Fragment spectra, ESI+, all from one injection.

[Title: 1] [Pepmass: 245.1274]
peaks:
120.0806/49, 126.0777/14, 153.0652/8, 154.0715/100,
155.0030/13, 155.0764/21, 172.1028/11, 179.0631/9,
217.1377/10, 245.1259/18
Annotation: Likely formula C14H16N2O2 ([M+H]+, ion C14H17N2O2+). Some main peaks are unassigned, so the spectrum may be mixed. Eluted at 181 s.

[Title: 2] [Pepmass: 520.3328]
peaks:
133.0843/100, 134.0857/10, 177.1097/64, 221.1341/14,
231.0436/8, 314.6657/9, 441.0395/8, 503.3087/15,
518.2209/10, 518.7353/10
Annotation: Tentative composition C22H50NO12+. Some main peaks are unassigned, so the spectrum may be mixed. Eluted at 185 s.

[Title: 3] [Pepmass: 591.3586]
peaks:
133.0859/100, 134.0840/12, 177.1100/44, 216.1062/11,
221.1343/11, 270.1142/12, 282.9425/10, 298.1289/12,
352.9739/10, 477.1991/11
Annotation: Likely HO-PEG13-OH, OCCOCCOCCOCCOCCOCCOCCOCCOCCOCCOCCOCCOCCO (C26H54O14, [M+H]+). Some main peaks are unassigned, so the spectrum may be mixed. Eluted at 194 s.

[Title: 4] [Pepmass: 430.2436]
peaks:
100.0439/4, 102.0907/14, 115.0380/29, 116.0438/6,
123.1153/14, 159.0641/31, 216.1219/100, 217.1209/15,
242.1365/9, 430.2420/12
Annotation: Likely COC(=O)CCC(=O)OCCN1C(C)(C)CC(OC(=O)CCC(=O)OC)CC1(C)C (C21H35NO8, [M+H]+). Estimated probability 0.75. Eluted at 199 s.
Ranked candidates for C21H35NO8 [M+H]+: 75% COC(=O)CCC(=O)OCCN1C(C)(C)CC(OC(=O)CCC(=O)OC)CC1(C)C; 25% something else
Fragment ions: 430.2420 C21H36NO8+ precursor; 217.1209 C14H17O2+; 216.1219 C10H18NO4+; 159.0641 C7H11O4+; 115.0380 C5H7O3+; 102.0907 C5H12NO+

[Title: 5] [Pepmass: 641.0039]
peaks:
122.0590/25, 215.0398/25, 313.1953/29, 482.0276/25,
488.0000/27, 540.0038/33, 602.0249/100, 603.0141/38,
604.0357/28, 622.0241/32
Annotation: Not annotated. Eluted at 205 s.

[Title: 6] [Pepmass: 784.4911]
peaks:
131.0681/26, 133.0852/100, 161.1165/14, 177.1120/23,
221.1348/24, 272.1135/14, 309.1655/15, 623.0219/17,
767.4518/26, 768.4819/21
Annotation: Likely HO-PEG17-OH, OCCOCCOCCOCCOCCOCCOCCOCCOCCOCCOCCOCCOCCOCCOCCOCCOCCO (C34H70O18, [M+NH4]+). Estimated probability 0.84. Eluted at 210 s.
Ranked candidates for C34H70O18 [M+NH4]+: 84% HO-PEG17-OH, OCCOCCOCCOCCOCCOCCOCCOCCOCCOCCOCCOCCOCCOCCOCCOCCOCCO; 16% something else
Fragment ions: 309.1655 C24H21+; 272.1135 C12H18NO6+; 177.1120 C8H17O4+; 161.1165 C8H17O3+; 133.0852 C6H13O3+

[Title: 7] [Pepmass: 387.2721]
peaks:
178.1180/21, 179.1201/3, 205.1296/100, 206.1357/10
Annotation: Tentative composition C20H36N4NaO2+. A better scan would help confirm this. Eluted at 213 s.

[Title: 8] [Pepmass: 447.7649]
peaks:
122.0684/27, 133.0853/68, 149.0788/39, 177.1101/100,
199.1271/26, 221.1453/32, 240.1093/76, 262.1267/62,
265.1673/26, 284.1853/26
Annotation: Unassigned. Eluted at 216 s.

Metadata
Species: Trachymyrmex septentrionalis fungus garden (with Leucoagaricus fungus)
Acquired on: maXis
Setting: North Carolina (colony collection site)
Method: UPLC C18 reversed phase, maXis Q-TOF, ESI positive
Latitude and longitude as deposited: 34.92 N, 79.35 W
Health: healthy
Extract: dichloromethane-methanol 2:1
Material: fungus garden
Project: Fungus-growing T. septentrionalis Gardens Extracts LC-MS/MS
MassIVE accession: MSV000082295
